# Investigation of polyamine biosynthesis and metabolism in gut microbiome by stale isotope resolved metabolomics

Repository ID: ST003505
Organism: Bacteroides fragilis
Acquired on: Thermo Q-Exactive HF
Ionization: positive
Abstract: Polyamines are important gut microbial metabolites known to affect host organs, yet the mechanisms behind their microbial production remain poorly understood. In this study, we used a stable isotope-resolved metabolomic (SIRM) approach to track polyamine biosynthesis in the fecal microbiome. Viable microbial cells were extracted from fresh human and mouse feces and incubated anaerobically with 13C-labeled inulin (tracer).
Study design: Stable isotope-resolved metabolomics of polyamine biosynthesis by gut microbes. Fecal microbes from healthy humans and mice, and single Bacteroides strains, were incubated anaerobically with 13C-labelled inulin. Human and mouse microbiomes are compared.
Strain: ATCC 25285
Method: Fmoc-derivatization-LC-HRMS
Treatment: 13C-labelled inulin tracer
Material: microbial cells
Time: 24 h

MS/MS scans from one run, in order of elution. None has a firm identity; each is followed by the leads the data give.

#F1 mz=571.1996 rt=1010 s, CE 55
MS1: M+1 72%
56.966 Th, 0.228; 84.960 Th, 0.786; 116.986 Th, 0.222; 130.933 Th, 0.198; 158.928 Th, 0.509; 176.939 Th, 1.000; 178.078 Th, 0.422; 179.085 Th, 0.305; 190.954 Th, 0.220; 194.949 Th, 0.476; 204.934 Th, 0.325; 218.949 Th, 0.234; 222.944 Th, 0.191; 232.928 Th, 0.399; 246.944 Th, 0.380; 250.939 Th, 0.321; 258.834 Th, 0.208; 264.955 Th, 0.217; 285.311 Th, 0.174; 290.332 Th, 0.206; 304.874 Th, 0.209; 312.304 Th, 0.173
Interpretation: Best ion formula, uncertain: C34H32KN2O4+. Another ion of the same compound would help confirm this. Some main peaks are unassigned, so the spectrum may be mixed.

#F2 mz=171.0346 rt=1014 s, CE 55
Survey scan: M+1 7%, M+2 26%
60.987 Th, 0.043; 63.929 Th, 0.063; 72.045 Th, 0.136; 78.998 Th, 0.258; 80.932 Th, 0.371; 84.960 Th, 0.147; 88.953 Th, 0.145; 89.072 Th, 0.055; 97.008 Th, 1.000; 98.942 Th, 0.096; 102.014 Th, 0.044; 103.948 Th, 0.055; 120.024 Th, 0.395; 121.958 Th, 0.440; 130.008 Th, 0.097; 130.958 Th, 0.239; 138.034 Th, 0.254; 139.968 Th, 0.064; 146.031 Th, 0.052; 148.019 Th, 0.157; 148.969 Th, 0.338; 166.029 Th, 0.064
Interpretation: No formula scored well. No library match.

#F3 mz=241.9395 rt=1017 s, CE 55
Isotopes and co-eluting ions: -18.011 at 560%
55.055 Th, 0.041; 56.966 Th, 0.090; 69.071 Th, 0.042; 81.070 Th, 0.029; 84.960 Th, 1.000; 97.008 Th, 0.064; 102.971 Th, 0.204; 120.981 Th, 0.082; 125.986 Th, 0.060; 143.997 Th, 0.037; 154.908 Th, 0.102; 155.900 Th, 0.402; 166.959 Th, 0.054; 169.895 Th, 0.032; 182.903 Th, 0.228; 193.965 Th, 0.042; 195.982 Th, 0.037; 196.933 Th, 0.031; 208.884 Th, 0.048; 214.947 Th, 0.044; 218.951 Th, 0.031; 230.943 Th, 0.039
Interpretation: Reads as inorganic or metal-containing ion. (p = 0.65)

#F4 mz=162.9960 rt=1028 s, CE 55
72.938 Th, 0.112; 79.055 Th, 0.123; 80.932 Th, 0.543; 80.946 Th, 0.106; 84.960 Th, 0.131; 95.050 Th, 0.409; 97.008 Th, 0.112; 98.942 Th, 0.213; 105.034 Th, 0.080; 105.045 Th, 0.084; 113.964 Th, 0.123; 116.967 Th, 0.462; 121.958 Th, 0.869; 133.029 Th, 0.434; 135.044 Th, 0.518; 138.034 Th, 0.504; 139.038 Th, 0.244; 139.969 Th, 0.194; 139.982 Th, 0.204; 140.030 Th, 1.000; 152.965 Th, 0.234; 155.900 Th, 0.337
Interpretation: No formula scored well. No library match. The spectrum may be mixed.

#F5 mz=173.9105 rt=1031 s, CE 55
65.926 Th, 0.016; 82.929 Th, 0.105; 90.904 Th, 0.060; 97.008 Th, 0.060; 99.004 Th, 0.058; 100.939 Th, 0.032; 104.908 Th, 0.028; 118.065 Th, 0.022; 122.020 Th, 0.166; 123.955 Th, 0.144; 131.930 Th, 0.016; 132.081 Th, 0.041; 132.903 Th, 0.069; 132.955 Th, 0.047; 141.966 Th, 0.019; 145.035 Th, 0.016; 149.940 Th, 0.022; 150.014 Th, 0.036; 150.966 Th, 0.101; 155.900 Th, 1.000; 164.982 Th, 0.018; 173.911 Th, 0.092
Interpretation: Reads as inorganic or metal-containing ion. (p = 0.80) The spectrum may be mixed.

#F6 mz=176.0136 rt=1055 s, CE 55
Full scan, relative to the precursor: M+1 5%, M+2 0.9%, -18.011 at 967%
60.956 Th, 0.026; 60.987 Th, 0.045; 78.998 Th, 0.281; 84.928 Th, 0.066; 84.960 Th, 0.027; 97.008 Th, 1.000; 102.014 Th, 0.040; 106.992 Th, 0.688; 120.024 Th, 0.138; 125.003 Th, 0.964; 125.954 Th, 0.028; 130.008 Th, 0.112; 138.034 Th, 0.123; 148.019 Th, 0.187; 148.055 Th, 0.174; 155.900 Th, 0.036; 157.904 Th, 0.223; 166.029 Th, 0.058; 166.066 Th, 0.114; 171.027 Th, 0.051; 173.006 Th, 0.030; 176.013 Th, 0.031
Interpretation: Losses from the precursor: CO to 148.019, CH2O2 to 130.008. No formula scored well. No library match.

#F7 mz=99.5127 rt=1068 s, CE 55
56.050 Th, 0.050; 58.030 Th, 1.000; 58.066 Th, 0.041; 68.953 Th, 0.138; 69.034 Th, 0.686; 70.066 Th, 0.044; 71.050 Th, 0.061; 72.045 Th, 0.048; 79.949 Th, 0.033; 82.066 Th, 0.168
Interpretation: No formula scored well. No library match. The spectrum may be mixed.

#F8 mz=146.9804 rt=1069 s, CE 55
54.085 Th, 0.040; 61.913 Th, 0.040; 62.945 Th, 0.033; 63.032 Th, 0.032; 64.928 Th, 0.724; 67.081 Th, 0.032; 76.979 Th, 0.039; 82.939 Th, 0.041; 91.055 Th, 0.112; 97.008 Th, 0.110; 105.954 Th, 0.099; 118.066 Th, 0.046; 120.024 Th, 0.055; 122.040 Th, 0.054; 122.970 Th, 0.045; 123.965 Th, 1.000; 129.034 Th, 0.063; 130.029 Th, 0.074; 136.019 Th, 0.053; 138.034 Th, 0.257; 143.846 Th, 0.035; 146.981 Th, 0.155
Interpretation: Reads as inorganic or metal-containing ion. (p = 0.80)

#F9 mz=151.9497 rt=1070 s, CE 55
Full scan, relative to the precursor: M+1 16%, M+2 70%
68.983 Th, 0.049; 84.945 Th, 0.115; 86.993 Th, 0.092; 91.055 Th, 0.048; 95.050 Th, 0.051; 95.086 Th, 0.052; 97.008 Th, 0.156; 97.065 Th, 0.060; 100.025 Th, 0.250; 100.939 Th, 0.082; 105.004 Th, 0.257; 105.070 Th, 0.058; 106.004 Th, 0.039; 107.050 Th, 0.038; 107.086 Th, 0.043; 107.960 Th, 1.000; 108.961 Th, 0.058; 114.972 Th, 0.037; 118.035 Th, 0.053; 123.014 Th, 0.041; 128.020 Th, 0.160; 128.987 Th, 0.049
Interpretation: Losses from the precursor: CO2 to 107.960. No formula scored well. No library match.

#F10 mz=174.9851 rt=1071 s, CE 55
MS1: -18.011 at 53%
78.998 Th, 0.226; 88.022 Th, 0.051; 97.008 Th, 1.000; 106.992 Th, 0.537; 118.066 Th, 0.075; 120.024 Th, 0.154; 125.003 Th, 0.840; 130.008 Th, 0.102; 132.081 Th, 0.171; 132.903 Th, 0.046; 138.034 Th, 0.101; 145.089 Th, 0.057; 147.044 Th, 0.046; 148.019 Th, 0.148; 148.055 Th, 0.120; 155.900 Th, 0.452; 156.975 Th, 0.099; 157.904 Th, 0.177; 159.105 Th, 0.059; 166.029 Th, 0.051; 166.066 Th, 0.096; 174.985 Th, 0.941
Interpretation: No formula scored well. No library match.

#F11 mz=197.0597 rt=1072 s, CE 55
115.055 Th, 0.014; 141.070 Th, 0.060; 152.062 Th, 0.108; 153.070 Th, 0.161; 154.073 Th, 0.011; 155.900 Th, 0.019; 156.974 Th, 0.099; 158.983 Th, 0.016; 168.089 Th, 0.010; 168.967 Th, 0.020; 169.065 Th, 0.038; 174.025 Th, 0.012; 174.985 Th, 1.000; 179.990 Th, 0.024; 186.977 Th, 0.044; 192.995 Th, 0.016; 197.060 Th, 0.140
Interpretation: Ion C13H9O2+, likely [M+H]+ of C13H8O2; structure open. Some main peaks are unassigned, so the spectrum may be mixed.

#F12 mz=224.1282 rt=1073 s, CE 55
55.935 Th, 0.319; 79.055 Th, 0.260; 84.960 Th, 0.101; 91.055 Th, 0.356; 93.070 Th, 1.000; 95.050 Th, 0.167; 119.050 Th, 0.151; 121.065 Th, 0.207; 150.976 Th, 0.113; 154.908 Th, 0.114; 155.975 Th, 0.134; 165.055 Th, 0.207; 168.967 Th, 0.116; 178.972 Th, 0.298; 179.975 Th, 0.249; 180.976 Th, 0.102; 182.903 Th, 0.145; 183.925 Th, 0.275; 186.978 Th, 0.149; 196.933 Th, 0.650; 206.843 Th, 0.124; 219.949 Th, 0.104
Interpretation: Best ion formula, uncertain: C12H18NO3+. Some main peaks are unassigned, so the spectrum may be mixed. The spectrum may be mixed.

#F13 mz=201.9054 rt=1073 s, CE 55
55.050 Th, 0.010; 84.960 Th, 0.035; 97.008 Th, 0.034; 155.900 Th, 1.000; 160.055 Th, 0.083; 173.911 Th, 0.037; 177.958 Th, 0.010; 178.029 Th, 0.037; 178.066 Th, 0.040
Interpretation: Reads as inorganic or metal-containing ion. (p = 0.80)

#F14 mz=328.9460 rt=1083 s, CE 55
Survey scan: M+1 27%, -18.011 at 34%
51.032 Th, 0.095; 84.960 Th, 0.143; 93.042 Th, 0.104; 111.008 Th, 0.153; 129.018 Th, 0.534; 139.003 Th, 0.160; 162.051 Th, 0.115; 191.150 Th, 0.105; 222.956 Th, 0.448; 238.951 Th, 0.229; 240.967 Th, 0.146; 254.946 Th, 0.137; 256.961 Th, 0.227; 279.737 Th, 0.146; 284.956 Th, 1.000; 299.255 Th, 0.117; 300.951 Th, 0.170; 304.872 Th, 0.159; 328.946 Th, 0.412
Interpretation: Losses from the precursor: C2H2O3 to 254.946. Small ions: 111.008 C5H3O3+. No formula scored well. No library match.

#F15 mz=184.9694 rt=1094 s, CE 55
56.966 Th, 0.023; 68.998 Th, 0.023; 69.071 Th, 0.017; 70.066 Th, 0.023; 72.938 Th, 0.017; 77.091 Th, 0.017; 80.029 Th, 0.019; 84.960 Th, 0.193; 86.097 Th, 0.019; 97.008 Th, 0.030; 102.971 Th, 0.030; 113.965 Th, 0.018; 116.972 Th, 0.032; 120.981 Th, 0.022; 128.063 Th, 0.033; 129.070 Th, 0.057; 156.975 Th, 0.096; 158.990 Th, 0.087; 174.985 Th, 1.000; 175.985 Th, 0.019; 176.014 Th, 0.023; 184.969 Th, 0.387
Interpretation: Reads as inorganic or metal-containing ion. (p = 0.80)

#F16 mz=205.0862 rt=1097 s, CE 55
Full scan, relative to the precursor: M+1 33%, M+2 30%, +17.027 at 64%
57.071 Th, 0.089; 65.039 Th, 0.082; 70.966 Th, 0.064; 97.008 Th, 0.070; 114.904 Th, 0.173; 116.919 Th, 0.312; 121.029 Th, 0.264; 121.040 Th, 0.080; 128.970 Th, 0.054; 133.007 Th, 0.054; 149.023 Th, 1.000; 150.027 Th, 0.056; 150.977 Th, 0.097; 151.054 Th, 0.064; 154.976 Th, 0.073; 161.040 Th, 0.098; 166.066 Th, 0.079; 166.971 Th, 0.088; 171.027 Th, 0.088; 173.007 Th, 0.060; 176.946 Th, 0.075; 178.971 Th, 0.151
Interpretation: Losses from the precursor: C4H8 to 149.023. Small ions: 65.039 C5H5+, 57.071 C4H9+. No formula scored well. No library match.

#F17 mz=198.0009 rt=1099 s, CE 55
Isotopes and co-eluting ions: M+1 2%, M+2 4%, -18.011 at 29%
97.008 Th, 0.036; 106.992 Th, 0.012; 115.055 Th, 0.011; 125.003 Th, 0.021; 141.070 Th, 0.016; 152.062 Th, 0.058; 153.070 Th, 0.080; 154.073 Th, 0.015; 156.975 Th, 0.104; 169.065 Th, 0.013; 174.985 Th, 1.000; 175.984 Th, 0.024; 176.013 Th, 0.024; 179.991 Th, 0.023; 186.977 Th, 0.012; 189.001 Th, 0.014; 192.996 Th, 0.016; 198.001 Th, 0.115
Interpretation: Probably not a sample metabolite as such: calcium adduct ion, CaC5H8N3OS+. (p = 0.57)

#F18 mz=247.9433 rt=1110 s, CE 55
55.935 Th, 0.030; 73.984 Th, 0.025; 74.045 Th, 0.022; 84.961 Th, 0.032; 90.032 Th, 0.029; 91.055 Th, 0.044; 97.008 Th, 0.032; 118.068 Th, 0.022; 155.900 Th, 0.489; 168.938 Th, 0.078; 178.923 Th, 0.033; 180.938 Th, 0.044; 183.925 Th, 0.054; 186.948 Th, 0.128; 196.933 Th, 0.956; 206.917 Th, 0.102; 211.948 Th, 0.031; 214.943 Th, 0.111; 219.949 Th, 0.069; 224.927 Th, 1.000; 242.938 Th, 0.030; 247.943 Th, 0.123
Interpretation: Reads as inorganic or metal-containing ion. (p = 0.80)

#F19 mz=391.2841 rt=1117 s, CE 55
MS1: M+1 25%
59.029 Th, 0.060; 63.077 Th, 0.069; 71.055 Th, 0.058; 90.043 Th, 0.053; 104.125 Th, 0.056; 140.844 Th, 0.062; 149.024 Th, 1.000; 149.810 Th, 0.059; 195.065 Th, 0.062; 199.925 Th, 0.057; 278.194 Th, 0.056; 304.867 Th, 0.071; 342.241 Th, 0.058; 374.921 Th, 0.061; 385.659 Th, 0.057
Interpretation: Best ion formula, uncertain: C24H39O4+. Class: Benzene and substituted derivatives. (p = 0.76).
Peaks: 149.024 = C8H5O3+

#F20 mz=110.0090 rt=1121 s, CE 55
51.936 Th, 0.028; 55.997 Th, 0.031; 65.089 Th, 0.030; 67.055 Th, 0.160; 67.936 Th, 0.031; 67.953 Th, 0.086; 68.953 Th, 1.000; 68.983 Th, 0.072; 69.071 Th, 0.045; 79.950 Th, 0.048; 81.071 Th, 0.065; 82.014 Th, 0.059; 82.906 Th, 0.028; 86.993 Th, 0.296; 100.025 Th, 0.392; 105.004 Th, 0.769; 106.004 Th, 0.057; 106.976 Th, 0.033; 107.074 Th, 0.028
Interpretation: No formula scored well. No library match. The spectrum may be mixed.

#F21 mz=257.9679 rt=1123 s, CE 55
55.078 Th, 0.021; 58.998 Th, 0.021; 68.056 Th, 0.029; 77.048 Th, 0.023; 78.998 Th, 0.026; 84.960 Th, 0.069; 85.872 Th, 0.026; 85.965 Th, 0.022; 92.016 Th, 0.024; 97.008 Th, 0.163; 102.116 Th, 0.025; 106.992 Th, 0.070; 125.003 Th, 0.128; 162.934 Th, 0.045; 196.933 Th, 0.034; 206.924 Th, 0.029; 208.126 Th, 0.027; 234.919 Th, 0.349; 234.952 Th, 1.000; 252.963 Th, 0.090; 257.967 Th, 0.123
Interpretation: Reads as inorganic or metal-containing ion. (p = 0.80) The spectrum may be mixed.

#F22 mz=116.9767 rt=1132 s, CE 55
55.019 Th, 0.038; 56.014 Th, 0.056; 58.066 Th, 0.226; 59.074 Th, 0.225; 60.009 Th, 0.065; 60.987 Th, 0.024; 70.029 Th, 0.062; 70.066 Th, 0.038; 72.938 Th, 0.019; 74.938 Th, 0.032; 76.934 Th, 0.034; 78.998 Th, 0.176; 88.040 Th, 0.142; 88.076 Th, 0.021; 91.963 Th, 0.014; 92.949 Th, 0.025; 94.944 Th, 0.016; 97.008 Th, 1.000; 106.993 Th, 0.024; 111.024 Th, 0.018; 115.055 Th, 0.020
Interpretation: No formula scored well. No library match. The spectrum may be mixed.
